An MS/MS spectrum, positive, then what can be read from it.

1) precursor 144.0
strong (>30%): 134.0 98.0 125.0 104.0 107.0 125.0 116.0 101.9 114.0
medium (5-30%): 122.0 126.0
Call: Reads as inorganic or metal-containing ion. Retention 49.3 min.

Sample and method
Species: Mus musculus
Instrument: maXis
Material: brain
Study: Autism MIA mouse model 20140808
